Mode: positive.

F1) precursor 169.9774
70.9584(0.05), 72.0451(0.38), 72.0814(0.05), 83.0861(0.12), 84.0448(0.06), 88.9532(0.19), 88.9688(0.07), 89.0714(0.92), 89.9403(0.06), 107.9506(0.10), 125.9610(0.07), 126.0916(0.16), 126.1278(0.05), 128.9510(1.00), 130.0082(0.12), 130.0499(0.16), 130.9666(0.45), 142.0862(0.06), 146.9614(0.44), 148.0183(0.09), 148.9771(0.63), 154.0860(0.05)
Unassigned. Observed at 1395 s.

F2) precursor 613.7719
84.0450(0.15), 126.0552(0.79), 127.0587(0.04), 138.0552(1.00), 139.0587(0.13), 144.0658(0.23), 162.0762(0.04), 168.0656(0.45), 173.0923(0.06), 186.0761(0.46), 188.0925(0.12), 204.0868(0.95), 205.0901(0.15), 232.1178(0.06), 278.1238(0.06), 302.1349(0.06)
Low-mass fragments fit 173.0923 C7H13N2O3+, 168.0656 C8H10NO3+, 144.0658 C6H10NO3+, 138.0552 C7H8NO2+, 126.0552 C6H8NO2+, 84.0450 C4H6NO+. Observed at 764 s.

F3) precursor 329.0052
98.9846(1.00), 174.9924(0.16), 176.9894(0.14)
Unassigned. Observed at 1031 s.

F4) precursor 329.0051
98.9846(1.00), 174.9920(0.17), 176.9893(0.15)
Likely formula C10H14N2O4S2 ([M+K]+, ion C10H14KN2O4S2+). Likely class: Benzene and substituted derivatives. This scan alone may not settle the call. Observed at 1319 s.
Annotated peaks: 98.9846 C2H4KO2+; 176.9893 C6H6KN2S+

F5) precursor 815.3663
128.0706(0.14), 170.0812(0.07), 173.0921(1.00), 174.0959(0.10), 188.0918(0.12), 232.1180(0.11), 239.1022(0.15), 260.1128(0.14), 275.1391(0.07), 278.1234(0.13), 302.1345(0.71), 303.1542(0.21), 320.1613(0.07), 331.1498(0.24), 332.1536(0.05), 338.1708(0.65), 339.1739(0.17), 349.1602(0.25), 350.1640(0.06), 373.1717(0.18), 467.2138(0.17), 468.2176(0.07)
Low-mass fragments fit 173.0921 C7H13N2O3+, 170.0812 C8H12NO3+, 128.0706 C6H10NO2+. Observed at 1236 s.

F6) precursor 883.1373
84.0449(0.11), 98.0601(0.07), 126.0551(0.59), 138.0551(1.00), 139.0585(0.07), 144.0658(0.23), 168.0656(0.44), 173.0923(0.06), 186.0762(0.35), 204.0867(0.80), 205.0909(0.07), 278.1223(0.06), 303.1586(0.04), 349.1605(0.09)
Low-mass fragments fit 173.0923 C7H13N2O3+, 168.0656 C8H10NO3+, 144.0658 C6H10NO3+, 138.0551 C7H8NO2+, 126.0551 C6H8NO2+, 98.0601 C5H8NO+, 84.0449 C4H6NO+. Observed at 1140 s.

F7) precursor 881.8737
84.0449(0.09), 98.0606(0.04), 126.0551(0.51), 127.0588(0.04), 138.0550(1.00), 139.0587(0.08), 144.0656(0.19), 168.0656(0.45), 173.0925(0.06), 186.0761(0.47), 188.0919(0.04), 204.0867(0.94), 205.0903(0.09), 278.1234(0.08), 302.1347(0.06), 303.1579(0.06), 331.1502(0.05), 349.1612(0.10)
Low-mass fragments fit 173.0925 C7H13N2O3+, 168.0656 C8H10NO3+, 144.0656 C6H10NO3+, 138.0550 C7H8NO2+, 126.0551 C6H8NO2+, 84.0449 C4H6NO+. Observed at 1086 s.

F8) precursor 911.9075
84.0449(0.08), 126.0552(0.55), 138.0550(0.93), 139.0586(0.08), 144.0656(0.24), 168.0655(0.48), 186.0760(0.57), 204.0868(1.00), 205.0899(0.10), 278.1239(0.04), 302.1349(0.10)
Low-mass fragments fit 168.0655 C8H10NO3+, 144.0656 C6H10NO3+, 138.0550 C7H8NO2+, 126.0552 C6H8NO2+, 84.0449 C4H6NO+. Observed at 1192 s.

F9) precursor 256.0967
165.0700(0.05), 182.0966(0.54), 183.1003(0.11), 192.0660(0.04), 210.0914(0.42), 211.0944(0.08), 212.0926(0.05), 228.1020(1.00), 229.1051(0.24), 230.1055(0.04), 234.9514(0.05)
Ion formula probably C15H14NO3+. Observed at 931 s.
Annotated peaks: 165.0700 C13H9+ (C2H5NO3 lost); 182.0966 C13H12N+ (C2H2O3 lost); 192.0660 C10H10NO3+ (C5H4 lost); 210.0914 C14H12NO+ (CH2O2 lost); 228.1020 C14H14NO2+ (CO lost)

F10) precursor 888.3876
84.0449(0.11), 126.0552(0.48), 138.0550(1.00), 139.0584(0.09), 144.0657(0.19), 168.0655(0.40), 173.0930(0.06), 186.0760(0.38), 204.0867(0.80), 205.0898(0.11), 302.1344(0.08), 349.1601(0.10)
Low-mass fragments fit 168.0655 C8H10NO3+, 144.0657 C6H10NO3+, 138.0550 C7H8NO2+, 126.0552 C6H8NO2+, 84.0449 C4H6NO+. Observed at 1162 s.

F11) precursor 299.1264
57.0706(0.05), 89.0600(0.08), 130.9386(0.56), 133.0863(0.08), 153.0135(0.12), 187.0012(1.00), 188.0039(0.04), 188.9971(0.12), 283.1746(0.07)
Low-mass fragments fit 133.0863 C6H13O3+, 89.0600 C4H9O2+. Observed at 1385 s.

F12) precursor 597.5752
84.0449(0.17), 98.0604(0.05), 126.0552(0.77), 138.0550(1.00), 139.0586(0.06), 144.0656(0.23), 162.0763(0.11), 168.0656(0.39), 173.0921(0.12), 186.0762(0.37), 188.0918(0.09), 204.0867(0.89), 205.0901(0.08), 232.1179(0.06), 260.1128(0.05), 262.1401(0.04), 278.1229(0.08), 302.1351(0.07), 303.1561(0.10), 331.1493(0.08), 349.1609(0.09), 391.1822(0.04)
Low-mass fragments fit 173.0921 C7H13N2O3+, 168.0656 C8H10NO3+, 162.0763 C6H12NO4+, 144.0656 C6H10NO3+, 138.0550 C7H8NO2+, 126.0552 C6H8NO2+, 98.0604 C5H8NO+, 84.0449 C4H6NO+. Observed at 885 s.

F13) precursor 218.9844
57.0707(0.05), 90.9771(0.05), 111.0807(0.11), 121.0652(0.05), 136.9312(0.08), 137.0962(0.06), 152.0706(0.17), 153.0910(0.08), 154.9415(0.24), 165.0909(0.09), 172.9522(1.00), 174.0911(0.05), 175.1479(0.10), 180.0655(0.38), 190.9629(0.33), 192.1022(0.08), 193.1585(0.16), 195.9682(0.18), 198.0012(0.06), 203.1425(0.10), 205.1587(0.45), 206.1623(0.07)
No confident match or formula. Observed at 1270 s.

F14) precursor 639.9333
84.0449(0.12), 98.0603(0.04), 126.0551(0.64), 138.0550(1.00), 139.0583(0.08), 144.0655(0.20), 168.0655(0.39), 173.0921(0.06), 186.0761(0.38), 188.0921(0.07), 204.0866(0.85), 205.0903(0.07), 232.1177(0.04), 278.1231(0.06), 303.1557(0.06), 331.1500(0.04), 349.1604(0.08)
Low-mass fragments fit 173.0921 C7H13N2O3+, 168.0655 C8H10NO3+, 144.0655 C6H10NO3+, 138.0550 C7H8NO2+, 126.0551 C6H8NO2+, 84.0449 C4H6NO+. Observed at 795 s.

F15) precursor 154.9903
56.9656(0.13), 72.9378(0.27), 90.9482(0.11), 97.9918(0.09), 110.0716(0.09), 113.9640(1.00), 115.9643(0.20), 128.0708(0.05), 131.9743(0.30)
Unassigned. Observed at 1278 s.

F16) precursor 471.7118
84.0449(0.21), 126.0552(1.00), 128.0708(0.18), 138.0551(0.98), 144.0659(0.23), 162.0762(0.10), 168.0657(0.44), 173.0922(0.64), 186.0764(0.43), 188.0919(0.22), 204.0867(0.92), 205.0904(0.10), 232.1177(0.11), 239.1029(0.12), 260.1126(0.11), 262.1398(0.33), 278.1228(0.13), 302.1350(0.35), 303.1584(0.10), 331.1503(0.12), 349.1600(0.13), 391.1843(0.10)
Low-mass fragments fit 173.0922 C7H13N2O3+, 168.0657 C8H10NO3+, 162.0762 C6H12NO4+, 144.0659 C6H10NO3+, 138.0551 C7H8NO2+, 128.0708 C6H10NO2+, 126.0552 C6H8NO2+, 84.0449 C4H6NO+. Observed at 652 s.

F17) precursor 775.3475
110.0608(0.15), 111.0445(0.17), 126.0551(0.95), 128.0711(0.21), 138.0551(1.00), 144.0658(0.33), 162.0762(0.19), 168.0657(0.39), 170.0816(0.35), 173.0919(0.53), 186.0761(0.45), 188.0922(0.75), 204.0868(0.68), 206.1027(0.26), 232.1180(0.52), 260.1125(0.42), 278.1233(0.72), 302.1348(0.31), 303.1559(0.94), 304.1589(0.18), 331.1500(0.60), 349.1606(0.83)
Low-mass fragments fit 173.0919 C7H13N2O3+, 170.0816 C8H12NO3+, 168.0657 C8H10NO3+, 162.0762 C6H12NO4+, 144.0658 C6H10NO3+, 138.0551 C7H8NO2+, 128.0711 C6H10NO2+, 126.0551 C6H8NO2+, 111.0445 C6H7O2+. Observed at 856 s.

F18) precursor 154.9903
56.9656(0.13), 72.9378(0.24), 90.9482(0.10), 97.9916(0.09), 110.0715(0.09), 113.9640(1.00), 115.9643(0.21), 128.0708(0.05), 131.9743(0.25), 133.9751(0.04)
No annotation. Observed at 1167 s.

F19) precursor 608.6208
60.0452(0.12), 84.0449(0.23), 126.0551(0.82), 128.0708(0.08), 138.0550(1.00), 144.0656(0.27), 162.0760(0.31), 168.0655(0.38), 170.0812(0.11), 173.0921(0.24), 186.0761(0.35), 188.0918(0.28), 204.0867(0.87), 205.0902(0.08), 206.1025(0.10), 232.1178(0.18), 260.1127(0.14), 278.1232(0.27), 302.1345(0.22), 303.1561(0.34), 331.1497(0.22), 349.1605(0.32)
Low-mass fragments fit 173.0921 C7H13N2O3+, 170.0812 C8H12NO3+, 168.0655 C8H10NO3+, 144.0656 C6H10NO3+, 138.0550 C7H8NO2+, 128.0708 C6H10NO2+, 126.0551 C6H8NO2+, 84.0449 C4H6NO+. Observed at 1335 s.

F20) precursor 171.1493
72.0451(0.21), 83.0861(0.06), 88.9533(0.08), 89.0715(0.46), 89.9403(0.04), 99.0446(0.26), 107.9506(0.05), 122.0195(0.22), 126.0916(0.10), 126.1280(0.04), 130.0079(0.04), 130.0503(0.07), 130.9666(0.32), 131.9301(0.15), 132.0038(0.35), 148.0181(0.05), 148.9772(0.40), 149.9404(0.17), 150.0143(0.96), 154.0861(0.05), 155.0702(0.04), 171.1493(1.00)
Low-mass fragments fit 126.0916 C7H12NO+, 89.0715 C3H9N2O+, 83.0861 C6H11+. Observed at 1223 s.

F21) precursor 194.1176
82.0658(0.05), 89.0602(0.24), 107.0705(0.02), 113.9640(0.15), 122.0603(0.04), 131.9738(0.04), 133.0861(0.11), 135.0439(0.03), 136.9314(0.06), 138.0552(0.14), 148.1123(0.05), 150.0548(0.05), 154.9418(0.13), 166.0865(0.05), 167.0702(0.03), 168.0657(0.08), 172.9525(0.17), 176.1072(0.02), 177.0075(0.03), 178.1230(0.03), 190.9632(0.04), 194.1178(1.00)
Likely formula C11H15NO2 ([M+H]+, ion C11H16NO2+). Observed at 1044 s.

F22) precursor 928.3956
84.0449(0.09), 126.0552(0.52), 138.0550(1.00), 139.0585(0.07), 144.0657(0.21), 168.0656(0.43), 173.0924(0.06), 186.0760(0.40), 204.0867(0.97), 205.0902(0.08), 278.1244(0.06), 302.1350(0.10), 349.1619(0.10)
Low-mass fragments fit 173.0924 C7H13N2O3+, 168.0656 C8H10NO3+, 144.0657 C6H10NO3+, 138.0550 C7H8NO2+, 126.0552 C6H8NO2+, 84.0449 C4H6NO+. Observed at 1149 s.

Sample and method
Species: Clostridium difficile
Acquired on: UHPLC dionex 3000- qExactive Focus
Preparation in this study: Peptidoglycan extracted from exponential cultures, digested with mutanolysin, reduced with sodium borohydride, analysed by UHPLC Dionex 3000 with Q Exactive Focus in 0.1% formic acid.
Run details: material: peptidoglycan muropeptides from vegetative cells; time: 6 h exponential growth; medium: sporulation medium; genotype: csfV ΔpgdA double mutant; strain: 630Δerm
Study: 2020 LCMS CdifficilePGs deacetylation
Accession: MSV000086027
